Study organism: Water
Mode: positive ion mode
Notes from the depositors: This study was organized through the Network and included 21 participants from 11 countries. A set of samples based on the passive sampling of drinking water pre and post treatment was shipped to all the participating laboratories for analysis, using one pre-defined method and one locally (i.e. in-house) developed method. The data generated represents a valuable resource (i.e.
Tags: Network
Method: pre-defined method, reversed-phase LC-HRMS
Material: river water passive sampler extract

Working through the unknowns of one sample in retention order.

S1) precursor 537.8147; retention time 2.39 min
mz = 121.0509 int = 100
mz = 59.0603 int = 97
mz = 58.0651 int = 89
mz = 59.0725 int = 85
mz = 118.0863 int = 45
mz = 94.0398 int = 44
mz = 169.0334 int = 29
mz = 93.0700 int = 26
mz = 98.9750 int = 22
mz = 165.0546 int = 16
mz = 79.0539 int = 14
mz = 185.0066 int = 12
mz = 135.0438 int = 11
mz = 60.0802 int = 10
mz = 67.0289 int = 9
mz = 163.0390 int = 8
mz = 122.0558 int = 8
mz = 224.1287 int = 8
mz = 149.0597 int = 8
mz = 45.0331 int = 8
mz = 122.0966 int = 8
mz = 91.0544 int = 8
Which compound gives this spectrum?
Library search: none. No confident formula. Fragments with one fitting formula: 122.0966 C8H12N+, 121.0509 C5H5N4+, 118.0863 C5H12NO2+, 94.0398 C4H4N3+, 93.0700 C7H9+, 91.0544 C7H7+, 79.0539 C6H7+, 67.0289 C3H3N2+, 59.0603 C2H7N2+, 58.0651 C3H8N+, 45.0331 C2H5O+.

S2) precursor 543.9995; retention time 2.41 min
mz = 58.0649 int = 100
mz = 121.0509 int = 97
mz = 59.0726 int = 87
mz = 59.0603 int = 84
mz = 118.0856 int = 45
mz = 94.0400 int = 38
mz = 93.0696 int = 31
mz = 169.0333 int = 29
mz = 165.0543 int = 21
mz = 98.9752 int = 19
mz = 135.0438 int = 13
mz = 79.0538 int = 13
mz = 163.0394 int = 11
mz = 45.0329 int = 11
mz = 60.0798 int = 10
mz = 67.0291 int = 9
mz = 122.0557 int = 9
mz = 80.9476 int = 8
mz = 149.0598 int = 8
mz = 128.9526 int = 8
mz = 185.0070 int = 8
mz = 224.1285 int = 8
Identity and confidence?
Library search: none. No confident formula. Fragments with one fitting formula: 121.0509 C5H5N4+, 94.0400 C4H4N3+, 93.0696 C7H9+, 79.0538 C6H7+, 67.0291 C3H3N2+, 59.0603 C2H7N2+, 58.0649 C3H8N+.

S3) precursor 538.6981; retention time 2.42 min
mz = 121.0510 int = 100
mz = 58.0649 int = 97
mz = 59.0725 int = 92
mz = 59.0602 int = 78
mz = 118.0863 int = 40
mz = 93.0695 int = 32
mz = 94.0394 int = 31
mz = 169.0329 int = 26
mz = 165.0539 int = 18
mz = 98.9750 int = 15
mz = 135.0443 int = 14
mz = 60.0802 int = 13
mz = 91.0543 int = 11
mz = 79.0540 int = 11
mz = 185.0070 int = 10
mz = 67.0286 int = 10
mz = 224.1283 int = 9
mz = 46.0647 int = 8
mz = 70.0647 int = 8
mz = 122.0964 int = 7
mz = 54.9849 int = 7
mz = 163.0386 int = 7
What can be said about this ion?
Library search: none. No confident formula. Fragments with one fitting formula: 122.0964 C8H12N+, 121.0510 C5H5N4+, 118.0863 C5H12NO2+, 93.0695 C7H9+, 91.0543 C7H7+, 79.0540 C6H7+, 59.0602 C2H7N2+, 58.0649 C3H8N+.
